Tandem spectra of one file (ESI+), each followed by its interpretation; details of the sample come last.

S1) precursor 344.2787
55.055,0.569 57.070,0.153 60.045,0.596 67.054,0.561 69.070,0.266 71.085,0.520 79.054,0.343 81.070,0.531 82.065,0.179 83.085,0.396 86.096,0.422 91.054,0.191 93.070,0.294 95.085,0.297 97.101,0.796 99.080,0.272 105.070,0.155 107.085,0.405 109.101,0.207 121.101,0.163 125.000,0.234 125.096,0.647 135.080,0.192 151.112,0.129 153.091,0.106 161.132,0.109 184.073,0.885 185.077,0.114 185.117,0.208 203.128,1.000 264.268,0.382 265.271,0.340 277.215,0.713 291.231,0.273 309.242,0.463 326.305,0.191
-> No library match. Formula: undetermined. Neutral losses: H2O + NH3 to 309.242. Small ions: 125.096 C8H13O+, 97.101 C7H13+, 86.096 C5H12N+, 81.070 C6H9+, 71.085 C5H11+, 67.054 C5H7+, 60.045 C2H6NO+, 55.055 C4H7+. Elutes at 179 s.

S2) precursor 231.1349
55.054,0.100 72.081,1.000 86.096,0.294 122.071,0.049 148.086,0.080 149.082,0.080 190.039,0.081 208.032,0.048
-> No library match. Tentative formulas, best first: C11H15N6+ 0.39. Small ions: 149.082 C7H9N4+, 148.086 C8H10N3+, 86.096 C5H12N+, 72.081 C4H10N+, 55.054 C4H7+. Commonly read as 86.096 (leucine or isoleucine immonium), though other structures fit. Elutes at 224 s.

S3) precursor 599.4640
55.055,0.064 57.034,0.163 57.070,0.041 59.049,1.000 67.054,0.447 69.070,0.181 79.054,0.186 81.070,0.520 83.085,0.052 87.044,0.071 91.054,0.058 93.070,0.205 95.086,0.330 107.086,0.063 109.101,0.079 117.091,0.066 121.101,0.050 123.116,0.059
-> Fragments: 81.070 C6H9+, 67.054 C5H7+, 59.049 C3H7O+. Ion formula probably C36H64NaO5+. Elutes at 237 s.

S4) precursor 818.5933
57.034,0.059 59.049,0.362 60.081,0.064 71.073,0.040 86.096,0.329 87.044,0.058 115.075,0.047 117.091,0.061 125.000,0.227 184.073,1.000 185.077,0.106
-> Fragments: 184.073 C5H15NO4P+, 125.000 C2H6O4P+, 86.096 C5H12N+, 59.049 C3H7O+. Likely the lipid PC 36:2;O2 (C44H84NO10P, [M+H]+). Elutes at 240 s.

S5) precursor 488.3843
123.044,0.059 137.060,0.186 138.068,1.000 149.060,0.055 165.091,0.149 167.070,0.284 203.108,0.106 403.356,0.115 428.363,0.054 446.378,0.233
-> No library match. Tentative formulas, best first: C29H50N3O3+ 0.22. Small ions: 167.070 C9H11O3+, 165.091 C10H13O2+, 137.060 C8H9O2+, 123.044 C7H7O2+. Elutes at 252 s.

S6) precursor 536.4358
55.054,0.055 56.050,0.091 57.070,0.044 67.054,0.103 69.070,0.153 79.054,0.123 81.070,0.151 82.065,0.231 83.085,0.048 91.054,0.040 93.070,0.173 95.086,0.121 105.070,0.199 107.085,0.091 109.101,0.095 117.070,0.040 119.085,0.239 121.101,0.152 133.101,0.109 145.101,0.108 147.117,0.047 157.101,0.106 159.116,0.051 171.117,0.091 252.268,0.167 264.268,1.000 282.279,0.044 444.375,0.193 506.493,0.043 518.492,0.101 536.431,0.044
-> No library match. Formula: undetermined. Small ions: 121.101 C9H13+, 119.085 C9H11+, 105.070 C8H9+, 93.070 C7H9+, 82.065 C5H8N+, 81.070 C6H9+, 79.054 C6H7+, 69.070 C5H9+. Elutes at 291 s.

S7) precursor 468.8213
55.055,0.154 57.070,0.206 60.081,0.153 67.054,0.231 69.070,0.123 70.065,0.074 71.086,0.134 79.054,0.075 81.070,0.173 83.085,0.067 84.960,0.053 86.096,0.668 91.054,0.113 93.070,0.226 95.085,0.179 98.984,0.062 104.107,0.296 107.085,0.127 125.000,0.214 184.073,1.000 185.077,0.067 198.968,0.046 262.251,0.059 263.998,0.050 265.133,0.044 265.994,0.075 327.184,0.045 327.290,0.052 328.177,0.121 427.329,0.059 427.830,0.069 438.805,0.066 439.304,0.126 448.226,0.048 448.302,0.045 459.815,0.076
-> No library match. Formula: undetermined. Small ions: 104.107 C5H14NO+, 95.085 C7H11+, 93.070 C7H9+, 86.096 C5H12N+, 81.070 C6H9+, 67.054 C5H7+, 57.070 C4H9+, 55.055 C4H7+. Commonly read as 104.107 (choline), though other structures fit. Elutes at 342 s.

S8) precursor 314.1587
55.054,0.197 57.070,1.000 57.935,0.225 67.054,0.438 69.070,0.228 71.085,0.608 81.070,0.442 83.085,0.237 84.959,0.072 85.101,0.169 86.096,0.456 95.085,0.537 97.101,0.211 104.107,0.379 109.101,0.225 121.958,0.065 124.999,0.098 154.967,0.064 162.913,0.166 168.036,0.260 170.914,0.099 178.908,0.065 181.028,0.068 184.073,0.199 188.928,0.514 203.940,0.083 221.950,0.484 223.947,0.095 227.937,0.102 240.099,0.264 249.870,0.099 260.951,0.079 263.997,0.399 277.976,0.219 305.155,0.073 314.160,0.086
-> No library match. Tentative formulas, best first: C15H24NO6+ 0.39. Small ions: 104.107 C5H14NO+, 95.085 C7H11+, 86.096 C5H12N+, 83.085 C6H11+, 81.070 C6H9+, 71.085 C5H11+, 67.054 C5H7+, 57.070 C4H9+. Commonly read as 104.107 (choline), though other structures fit. Elutes at 344 s.

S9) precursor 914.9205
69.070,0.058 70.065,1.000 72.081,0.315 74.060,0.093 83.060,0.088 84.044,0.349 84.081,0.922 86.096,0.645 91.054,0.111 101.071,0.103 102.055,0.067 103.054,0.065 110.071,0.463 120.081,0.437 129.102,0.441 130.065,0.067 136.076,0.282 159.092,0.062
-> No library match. Formula: undetermined. Small ions: 129.102 C6H13N2O+, 120.081 C8H10N+, 110.071 C5H8N3+, 86.096 C5H12N+, 84.081 C5H10N+, 84.044 C4H6NO+, 72.081 C4H10N+, 70.065 C4H8N+. Commonly read as 120.081 (phenylalanine immonium), 110.071 (histidine immonium), 84.081 (lysine or pipecolate immonium), though other structures fit. Elutes at 350 s.

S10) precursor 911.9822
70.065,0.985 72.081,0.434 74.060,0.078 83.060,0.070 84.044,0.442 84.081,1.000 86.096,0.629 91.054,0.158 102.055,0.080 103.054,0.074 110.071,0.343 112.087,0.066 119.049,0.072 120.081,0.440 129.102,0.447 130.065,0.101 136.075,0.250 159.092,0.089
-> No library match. Formula: undetermined. Small ions: 129.102 C6H13N2O+, 120.081 C8H10N+, 110.071 C5H8N3+, 86.096 C5H12N+, 84.081 C5H10N+, 84.044 C4H6NO+, 72.081 C4H10N+, 70.065 C4H8N+. Commonly read as 120.081 (phenylalanine immonium), 110.071 (histidine immonium), 86.096 (leucine or isoleucine immonium), though other structures fit. Elutes at 353 s.

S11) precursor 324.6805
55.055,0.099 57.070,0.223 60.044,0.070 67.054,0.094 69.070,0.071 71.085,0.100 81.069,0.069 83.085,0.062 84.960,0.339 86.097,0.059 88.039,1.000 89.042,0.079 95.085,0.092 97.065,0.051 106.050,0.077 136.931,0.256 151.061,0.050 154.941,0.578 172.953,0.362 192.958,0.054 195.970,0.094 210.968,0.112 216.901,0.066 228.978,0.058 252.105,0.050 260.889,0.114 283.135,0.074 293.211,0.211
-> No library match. Formula: undetermined. Small ions: 106.050 C3H8NO3+, 95.085 C7H11+, 88.039 C3H6NO2+, 71.085 C5H11+, 69.070 C5H9+, 67.054 C5H7+, 57.070 C4H9+, 55.055 C4H7+. Elutes at 355 s.

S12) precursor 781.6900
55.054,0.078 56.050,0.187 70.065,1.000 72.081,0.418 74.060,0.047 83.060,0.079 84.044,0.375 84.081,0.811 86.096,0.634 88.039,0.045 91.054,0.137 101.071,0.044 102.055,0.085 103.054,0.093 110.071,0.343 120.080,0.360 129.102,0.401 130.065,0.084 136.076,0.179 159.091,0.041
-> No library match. Formula: undetermined. Small ions: 129.102 C6H13N2O+, 120.080 C8H10N+, 110.071 C5H8N3+, 86.096 C5H12N+, 84.081 C5H10N+, 84.044 C4H6NO+, 72.081 C4H10N+, 70.065 C4H8N+. Commonly read as 120.080 (phenylalanine immonium), 110.071 (histidine immonium), 86.096 (leucine or isoleucine immonium), though other structures fit. Elutes at 356 s.

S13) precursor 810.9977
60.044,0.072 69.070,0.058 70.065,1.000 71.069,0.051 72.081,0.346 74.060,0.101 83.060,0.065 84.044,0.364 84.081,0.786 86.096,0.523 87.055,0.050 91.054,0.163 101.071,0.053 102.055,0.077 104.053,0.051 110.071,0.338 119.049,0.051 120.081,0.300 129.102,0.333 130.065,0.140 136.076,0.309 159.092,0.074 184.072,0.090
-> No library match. Formula: undetermined. Small ions: 136.076 C8H10NO+, 129.102 C6H13N2O+, 110.071 C5H8N3+, 86.096 C5H12N+, 84.081 C5H10N+, 84.044 C4H6NO+, 72.081 C4H10N+, 70.065 C4H8N+. Commonly read as 136.076 (tyrosine immonium), 110.071 (histidine immonium), 84.081 (lysine or pipecolate immonium), though other structures fit. Elutes at 360 s.

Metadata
Source: Mus musculus
Instrument: Q Exactive
Study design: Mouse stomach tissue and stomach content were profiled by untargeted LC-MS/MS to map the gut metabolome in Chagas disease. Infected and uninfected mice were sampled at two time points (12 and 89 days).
Stomach position: right
Health: Chagas disease (infected)
Method: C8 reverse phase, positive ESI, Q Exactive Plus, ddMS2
Material: stomach tissue
Time: 12 days
Dataset: Mice GIMap Stomach Positive
Accession: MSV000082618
